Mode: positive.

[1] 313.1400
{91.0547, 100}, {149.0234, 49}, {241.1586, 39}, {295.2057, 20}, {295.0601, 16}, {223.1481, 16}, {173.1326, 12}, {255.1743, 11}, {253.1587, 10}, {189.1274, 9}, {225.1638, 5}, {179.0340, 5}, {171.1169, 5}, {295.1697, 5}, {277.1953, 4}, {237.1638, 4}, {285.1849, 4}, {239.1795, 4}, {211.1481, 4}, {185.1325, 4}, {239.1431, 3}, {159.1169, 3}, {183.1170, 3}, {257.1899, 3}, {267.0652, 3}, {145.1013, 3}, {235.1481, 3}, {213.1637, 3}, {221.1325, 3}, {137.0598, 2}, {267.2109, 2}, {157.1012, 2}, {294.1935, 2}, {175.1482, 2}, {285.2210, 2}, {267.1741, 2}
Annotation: Fragments with one fitting formula: 173.1326 C13H17+, 171.1169 C13H15+, 91.0547 C7H7+. Commonly read as 91.0547 (benzyl or tropylium), though other structures fit. RT = 34.5 min

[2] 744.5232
{270.1446, 100} "C12H20N3O4+", {288.1552, 49} "C12H22N3O5+", {299.2328, 45} "C16H31N2O3+", {440.3478, 38}, {439.3641, 36}, {316.2593, 28} "C16H34N3O3+", {72.0815, 26} "C4H10N+", {298.2487, 24} "C16H32N3O2+", {727.4960, 22} "C36H67N6O9+ (NH3 lost)", {202.2165, 19} "C12H28NO+", {114.1280, 16} "C7H16N+", {256.1655, 12} "C12H22N3O3+", {726.5121, 12} "C36H68N7O8+ (H2O lost)", {189.0869, 11} "C7H13N2O4+", {429.2707, 10}, {709.4850, 10} "C36H65N6O8+ (H2O + NH3 lost)", {171.0762, 7} "C7H11N2O3+", {282.2062, 6} "C16H28NO3+", {508.2764, 6} "C19H38N7O9+", {184.0733, 6}, {184.2059, 5} "C12H26N+", {498.2928, 5} "C23H40N5O7+", {357.1769, 5} "C15H25N4O6+", {401.2759, 4} "C19H37N4O5+", {526.2864, 4}, {385.1716, 4}, {340.1501, 4}, {411.2603, 4}, {409.2079, 4}, {457.3739, 4}, {384.1877, 4}, {539.4165, 4}, {225.1237, 4}, {225.1488, 4}, {543.3137, 4}, {241.1913, 3}
Annotation: Ion C36H70N7O9+, likely [M+H]+ of C36H69N7O9; structure open. (p = 0.90). RT = 34.5 min

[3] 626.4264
{165.1275, 100} "C11H17O+", {131.0856, 43} "C10H11+", {191.1431, 36} "C13H19O+", {393.3151, 33}, {147.1168, 26} "C11H15+", {173.1326, 21} "C13H17+", {411.3257, 17}, {269.1899, 14} "C19H25O+", {245.1900, 12} "C17H25O+", {113.0964, 12} "C7H13O+", {149.1325, 11} "C11H17+", {163.1482, 10} "C12H19+", {209.1537, 10} "C13H21O2+", {259.2056, 10} "C18H27O+", {215.1795, 10} "C16H23+", {299.2370, 10} "C21H31O+", {219.1745, 10} "C15H23O+", {375.3047, 9}, {233.1899, 8} "C16H25O+", {161.1325, 8} "C12H17+", {287.2004, 7} "C19H27O2+", {271.2055, 7} "C19H27O+", {95.0860, 6} "C7H11+", {227.1795, 6} "C17H23+", {243.1746, 6} "C17H23O+", {213.1485, 5} "C12H21O3+", {251.1794, 5} "C19H23+", {153.0910, 5} "C9H13O2+", {203.1793, 5} "C15H23+", {187.1481, 5} "C14H19+", {179.1431, 5} "C12H19O+", {241.1949, 5} "C18H25+", {231.1744, 4} "C16H23O+", {175.1481, 4} "C13H19+", {135.1169, 4}, {151.1119, 4}
Annotation: Ion C34H60NO9+, likely [M+NH4]+ of C34H56O9; structure open. (p = 0.78). RT = 34.6 min

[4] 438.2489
{369.1569, 100}, {370.1644, 51}, {325.1797, 39} "C21H25O3+", {283.1692, 33}, {385.2008, 33} "C23H29O5+ (2 H2O + NH3 lost)", {357.2060, 26} "C22H29O4+ (CH7NO3 lost)", {297.1849, 22} "C20H25O2+", {343.1904, 22} "C21H27O4+ (C2H9NO3 lost)", {371.1860, 19} "C22H27O5+ (CH9NO2 lost)", {403.2114, 19} "C23H31O6+ (H2O + NH3 lost)", {339.1955, 18} "C22H27O3+ (CH9NO4 lost)", {325.2159, 15} "C22H29O2+", {315.1954, 15} "C20H27O3+", {265.1586, 15}, {301.1797, 14} "C19H25O3+", {314.1021, 13}, {307.1692, 10} "C21H23O2+", {243.1592, 9} "C13H23O4+", {375.2166, 8} "C22H31O5+ (CH5NO2 lost)", {354.1335, 8}, {367.1904, 8} "C23H27O4+ (H9NO3 lost)", {237.1637, 7} "C18H21+", {370.1306, 6}, {352.1178, 6}, {389.1958, 6} "C22H29O6+ (CH7NO lost)", {309.1850, 5} "C21H25O2+", {255.1743, 5} "C18H23O+", {307.2053, 5} "C22H27O+", {299.1642, 5}, {353.1749, 5} "C22H25O4+ (CH11NO3 lost)", {341.2112, 5} "C22H29O3+ (CH7NO4 lost)", {253.1588, 5}, {298.0709, 5}, {213.1484, 4} "C12H21O3+", {311.1641, 4} "C20H23O3+", {317.1744, 4} "C19H25O4+"
Annotation: Ion C23H36NO7+, likely [M+NH4]+ of C23H32O7; structure open. (p = 0.98). RT = 34.6 min

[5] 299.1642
{299.1640, 100} "C19H23O3+ (precursor)", {239.1429, 20} "C17H19O+ (C2H4O2 lost)", {281.1534, 13} "C19H21O2+ (H2O lost)", {265.0858, 12}, {253.1586, 9} "C18H21O+ (CH2O2 lost)", {235.1480, 5} "C18H19+ (CH2O2 + H2O lost)", {237.0909, 4} "C16H13O2+ (C3H10O lost)", {239.1068, 3} "C16H15O2+ (C3H8O lost)", {281.1892, 3}, {283.0962, 2}, {225.1272, 2} "C16H17O+ (C3H6O2 lost)", {211.1481, 2} "C16H19+ (C3H4O3 lost)", {173.1326, 2} "C13H17+", {155.0854, 2} "C12H11+", {271.0600, 2}, {183.1168, 2} "C14H15+", {221.1325, 2} "C17H17+ (C2H6O3 lost)", {225.1637, 2} "C17H21+ (C2H2O3 lost)", {219.0805, 1} "C16H11O+ (C3H12O2 lost)", {209.0961, 1} "C15H13O+ (C4H10O2 lost)", {221.0961, 1} "C16H13O+ (C3H10O2 lost)", {238.1671, 1}, {169.1012, 1} "C13H13+", {240.1462, 1}, {121.0286, 1} "C7H5O2+", {210.1357, 1}, {99.0922, 1}, {267.1378, 1} "C18H19O2+ (CH4O lost)", {209.1327, 1} "C16H17+ (C3H6O3 lost)", {263.1794, 1}, {281.2259, 1}, {193.1012, 1} "C15H13+", {239.1797, 1}, {271.1692, 1} "C18H23O2+ (CO lost)", {95.0860, 1}, {81.0704, 1}
Annotation: Ion C19H23O3+, likely [M+H]+ of C19H22O3; structure open. (p = 0.77). RT = 34.7 min

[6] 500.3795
{117.0913, 100} "C6H13O2+", {59.0499, 100} "C3H7O+", {414.1545, 41}, {175.1329, 39} "C9H19O3+", {396.1441, 32}, {222.0760, 14}, {233.1747, 11} "C12H25O4+", {115.0756, 8} "C6H11O2+", {432.1654, 7}, {244.1624, 6}, {220.0604, 6}, {243.1591, 5} "C13H23O4+", {313.0706, 5}, {415.1578, 5}, {178.0499, 4}, {99.0809, 4}, {57.0344, 4}, {397.1479, 4}, {101.0965, 3}, {353.0113, 3}, {346.0918, 3}, {251.1853, 3}, {69.0706, 3}, {345.1205, 2}, {199.1330, 2}, {295.0602, 2}, {133.0859, 2}, {89.0602, 2}
Annotation: Tentatively PPG (8), CC(O)COC(C)COC(C)COC(C)COC(C)COC(C)COC(C)COC(C)CO (C24H50O9, [M+NH4]+). (p = 0.68). RT = 34.7 min.
Ranked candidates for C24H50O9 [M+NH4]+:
68% PPG (8), CC(O)COC(C)COC(C)COC(C)COC(C)COC(C)COC(C)COC(C)CO
6% CC(O)COC(C)COC(C)COC(C)COCC(C)OCC(C)OCC(C)OCC(C)O
26% not listed

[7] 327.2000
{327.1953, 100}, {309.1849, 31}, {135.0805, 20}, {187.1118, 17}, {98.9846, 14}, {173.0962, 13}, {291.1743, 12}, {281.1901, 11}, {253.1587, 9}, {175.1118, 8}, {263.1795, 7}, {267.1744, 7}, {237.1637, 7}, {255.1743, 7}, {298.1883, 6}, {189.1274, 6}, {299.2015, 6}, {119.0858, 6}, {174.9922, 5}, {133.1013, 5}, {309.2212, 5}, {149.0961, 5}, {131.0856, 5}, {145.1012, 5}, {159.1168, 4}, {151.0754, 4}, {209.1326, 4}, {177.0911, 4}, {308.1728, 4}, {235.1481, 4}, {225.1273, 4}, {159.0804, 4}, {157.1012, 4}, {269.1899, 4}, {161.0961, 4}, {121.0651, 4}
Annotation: Fragments with one fitting formula: 133.1013 C10H13+, 121.0651 C8H9O+, 119.0858 C9H11+. RT = 34.8 min

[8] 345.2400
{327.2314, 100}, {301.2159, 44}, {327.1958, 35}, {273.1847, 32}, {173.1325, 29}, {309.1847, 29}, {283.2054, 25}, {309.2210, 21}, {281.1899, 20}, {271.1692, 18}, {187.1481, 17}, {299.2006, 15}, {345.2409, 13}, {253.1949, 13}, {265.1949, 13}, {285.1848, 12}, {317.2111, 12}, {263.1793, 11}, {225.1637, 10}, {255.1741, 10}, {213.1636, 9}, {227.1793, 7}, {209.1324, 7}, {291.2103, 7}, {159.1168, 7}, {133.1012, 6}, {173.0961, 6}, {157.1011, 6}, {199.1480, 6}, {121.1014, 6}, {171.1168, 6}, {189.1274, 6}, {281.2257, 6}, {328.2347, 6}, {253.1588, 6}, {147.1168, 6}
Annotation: Neutral losses: H2O to 327.2314. Fragments with one fitting formula: 147.1168 C11H15+, 133.1012 C10H13+, 121.1014 C9H13+. RT = 35.0 min

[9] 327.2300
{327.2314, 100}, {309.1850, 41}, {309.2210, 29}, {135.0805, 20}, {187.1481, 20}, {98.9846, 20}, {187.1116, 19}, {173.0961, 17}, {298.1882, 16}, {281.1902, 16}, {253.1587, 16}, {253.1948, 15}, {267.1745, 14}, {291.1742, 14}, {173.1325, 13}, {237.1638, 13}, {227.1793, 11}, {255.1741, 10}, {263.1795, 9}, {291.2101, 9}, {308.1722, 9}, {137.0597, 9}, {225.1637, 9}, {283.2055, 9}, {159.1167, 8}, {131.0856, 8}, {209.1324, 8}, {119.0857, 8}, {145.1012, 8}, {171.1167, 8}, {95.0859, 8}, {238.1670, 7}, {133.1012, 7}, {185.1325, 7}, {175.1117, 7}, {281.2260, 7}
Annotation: Neutral losses: H2O to 309.2210, 2 H2O to 291.2101, CH2O2 to 281.2260. Fragments with one fitting formula: 173.1325 C13H17+, 171.1167 C13H15+, 159.1167 C12H15+, 145.1012 C11H13+, 133.1012 C10H13+, 131.0856 C10H11+, 119.0857 C9H11+, 95.0859 C7H11+. RT = 35.0 min

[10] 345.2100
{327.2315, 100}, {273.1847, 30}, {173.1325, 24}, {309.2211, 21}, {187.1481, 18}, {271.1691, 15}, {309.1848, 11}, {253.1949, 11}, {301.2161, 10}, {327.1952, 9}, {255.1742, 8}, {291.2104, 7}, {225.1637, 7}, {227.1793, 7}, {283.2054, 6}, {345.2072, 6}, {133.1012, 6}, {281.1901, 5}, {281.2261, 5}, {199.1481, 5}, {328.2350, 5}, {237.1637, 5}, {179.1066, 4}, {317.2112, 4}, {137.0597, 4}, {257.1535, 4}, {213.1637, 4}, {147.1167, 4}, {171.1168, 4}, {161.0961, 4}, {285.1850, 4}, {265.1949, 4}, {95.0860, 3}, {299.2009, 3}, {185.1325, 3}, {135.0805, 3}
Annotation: Likely calcium adduct ion: CaC17H36NOCl+. (p = 0.63). RT = 35.2 min

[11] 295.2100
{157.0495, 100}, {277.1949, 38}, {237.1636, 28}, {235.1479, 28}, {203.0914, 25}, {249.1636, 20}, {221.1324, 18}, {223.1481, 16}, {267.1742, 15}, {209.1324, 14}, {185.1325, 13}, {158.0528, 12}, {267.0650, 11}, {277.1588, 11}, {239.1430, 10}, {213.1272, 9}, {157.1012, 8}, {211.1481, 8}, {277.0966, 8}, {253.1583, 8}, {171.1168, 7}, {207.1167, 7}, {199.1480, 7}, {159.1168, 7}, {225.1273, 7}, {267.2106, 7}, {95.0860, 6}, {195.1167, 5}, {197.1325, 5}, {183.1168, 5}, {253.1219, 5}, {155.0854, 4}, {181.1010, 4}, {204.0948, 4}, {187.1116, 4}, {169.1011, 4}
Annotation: Fragments with one fitting formula: 95.0860 C7H11+. RT = 35.2 min

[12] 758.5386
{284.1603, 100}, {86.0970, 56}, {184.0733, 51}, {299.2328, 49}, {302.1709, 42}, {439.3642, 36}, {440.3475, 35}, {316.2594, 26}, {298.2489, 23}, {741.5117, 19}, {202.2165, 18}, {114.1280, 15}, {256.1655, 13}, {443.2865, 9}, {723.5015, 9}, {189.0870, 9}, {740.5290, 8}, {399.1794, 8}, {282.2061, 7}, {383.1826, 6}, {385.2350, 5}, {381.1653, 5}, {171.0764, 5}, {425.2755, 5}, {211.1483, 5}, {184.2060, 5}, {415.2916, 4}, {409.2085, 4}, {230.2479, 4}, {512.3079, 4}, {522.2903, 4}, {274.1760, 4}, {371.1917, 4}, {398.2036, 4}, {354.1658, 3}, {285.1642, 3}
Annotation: Neutral losses: NH3 to 741.5117. Fragments with one fitting formula: 114.1280 C7H16N+, 86.0970 C5H12N+. RT = 35.2 min

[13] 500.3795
{59.0499, 100} "C3H7O+", {117.0913, 97} "C6H13O2+", {175.1329, 36} "C9H19O3+", {222.0760, 13}, {233.1747, 11} "C12H25O4+", {345.1205, 10}, {414.1546, 10}, {115.0757, 8} "C6H11O2+", {396.1440, 7}, {432.1643, 4}, {344.1128, 4}, {99.0809, 4} "C6H11O+", {101.0965, 4}, {57.0343, 3}, {251.1854, 3}, {283.0600, 3}, {398.1594, 2}, {178.0499, 2}
Annotation: [M+NH4]+ of C24H50O9, probably PPG (8), CC(O)COC(C)COC(C)COC(C)COC(C)COC(C)COC(C)COC(C)CO. (p = 0.70). RT = 35.3 min.
Ranked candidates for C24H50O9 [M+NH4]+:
70% PPG (8), CC(O)COC(C)COC(C)COC(C)COC(C)COC(C)COC(C)COC(C)CO
6% CC(O)COC(C)COC(C)COC(C)COCC(C)OCC(C)OCC(C)OCC(C)O
24% not listed

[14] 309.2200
{309.2211, 100} "C22H29O+ (precursor)", {266.1288, 96}, {249.1638, 64} "C19H21+ (C3H8O lost)", {267.1322, 32}, {173.1326, 30} "C13H17+", {292.1330, 28}, {291.2105, 27} "C22H27+ (H2O lost)", {291.1745, 23}, {209.1324, 22} "C16H17+", {231.0804, 22}, {263.1794, 17} "C20H23+ (C2H6O lost)", {235.1481, 16} "C18H19+ (C4H10O lost)", {199.1482, 14} "C15H19+", {221.1323, 12} "C17H17+ (C5H12O lost)", {237.1637, 12} "C18H21+ (C4H8O lost)", {120.0447, 10}, {281.2263, 10} "C21H29+ (CO lost)", {225.1638, 10} "C17H21+ (C5H8O lost)", {171.1169, 10} "C13H15+", {278.1024, 9}, {211.1118, 8} "C15H15O+ (C7H14 lost)", {267.1743, 8} "C19H23O+ (C3H6 lost)", {281.1901, 8} "C20H25O+ (C2H4 lost)", {203.0858, 7}, {253.1586, 7} "C18H21O+ (C4H8 lost)", {59.0500, 6} "C3H7O+", {249.0907, 6}, {207.1171, 6} "C16H15+", {155.0854, 6} "C12H11+", {251.1433, 6} "C18H19O+ (C4H10 lost)", {187.1119, 6} "C13H15O+", {250.1671, 6}, {223.1482, 5} "C17H19+ (C5H10O lost)", {147.0916, 5}, {237.1275, 5} "C17H17O+ (C5H12 lost)", {211.1481, 5} "C16H19+ (C6H10O lost)"
Annotation: Best ion formula, uncertain: C22H29O+. This ion alone may not settle the call. (p = 0.67). RT = 35.4 min

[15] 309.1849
{309.1849, 100} "C21H25O2+ (precursor)", {266.1288, 95}, {249.1637, 91} "C19H21+ (C2H4O2 lost)", {209.1325, 27} "C16H17+", {231.0805, 26}, {291.1743, 23} "C21H23O+ (H2O lost)", {267.1321, 22}, {263.1794, 18} "C20H23+ (CH2O2 lost)", {173.1326, 17} "C13H17+", {291.2104, 15}, {211.1117, 13} "C15H15O+ (C6H10O lost)", {235.1480, 12} "C18H19+ (C3H6O2 lost)", {267.1743, 12} "C19H23O+ (C2H2O lost)", {281.1900, 11} "C20H25O+ (CO lost)", {120.0446, 10}, {199.1482, 10} "C15H19+", {221.1326, 9} "C17H17+ (C4H8O2 lost)", {251.1430, 8} "C18H19O+ (C3H6O lost)", {203.0856, 8}, {171.1168, 8} "C13H15+", {237.1637, 6} "C18H21+ (C3H4O2 lost)", {223.1481, 6} "C17H19+ (C4H6O2 lost)", {281.2261, 6}, {249.0909, 6}, {157.1012, 6} "C12H13+", {278.1023, 5}, {207.1168, 5} "C16H15+", {225.1638, 5} "C17H21+ (C4H4O2 lost)", {292.1331, 5}, {147.0916, 5}, {253.1223, 5} "C17H17O2+ (C4H8 lost)", {59.0499, 4} "C3H7O+", {249.1277, 4} "C18H17O+ (C3H8O lost)", {250.1672, 4}, {239.1430, 4} "C17H19O+ (C4H6O lost)", {237.1275, 4} "C17H17O+ (C4H8O lost)"
Annotation: Best ion formula, uncertain: C21H25O2+. (p = 0.79). RT = 35.5 min

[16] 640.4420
{165.1275, 100} "C11H17O+", {131.0857, 47} "C10H11+", {191.1431, 37} "C13H19O+", {407.3308, 30}, {147.1169, 26} "C11H15+", {173.1326, 23} "C13H17+", {313.2161, 19} "C21H29O2+", {425.3413, 17}, {283.2056, 15} "C20H27O+", {113.0965, 13} "C7H13O+", {149.1326, 12} "C11H17+", {229.1952, 11} "C17H25+", {389.3203, 11}, {259.2057, 10} "C18H27O+", {313.2524, 10} "C22H33O+", {163.1481, 10} "C12H19+", {273.2212, 9} "C19H29O+", {209.1537, 9} "C13H21O2+", {197.0445, 9} "C9H9O5+", {161.1325, 9} "C12H17+", {241.1950, 8} "C18H25+", {285.2214, 8} "C20H29O+", {233.1901, 8} "C16H25O+", {179.0340, 6} "C9H7O4+", {95.0861, 6} "C7H11+", {341.2116, 6} "C22H29O3+", {301.2162, 6} "C20H29O2+", {247.2058, 6} "C17H27O+", {217.1952, 5} "C16H25+", {153.0911, 5} "C9H13O2+", {145.1012, 5} "C11H13+", {257.1900, 5} "C18H25O+", {265.1950, 5} "C20H25+", {215.1796, 4} "C16H23+", {267.2108, 4} "C20H27+", {179.1431, 4} "C12H19O+"
Annotation: Ion C35H62NO9+, likely [M+NH4]+ of C35H58O9; structure open. (p = 0.78). RT = 35.6 min

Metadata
Organism: Aspergillus nidulans
Acquired on: Q Exactive
Preparation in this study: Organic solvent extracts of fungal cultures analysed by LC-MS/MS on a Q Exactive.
Strain: FGSC A4
Genotype: wild type
Extract: organic solvent extract
Project: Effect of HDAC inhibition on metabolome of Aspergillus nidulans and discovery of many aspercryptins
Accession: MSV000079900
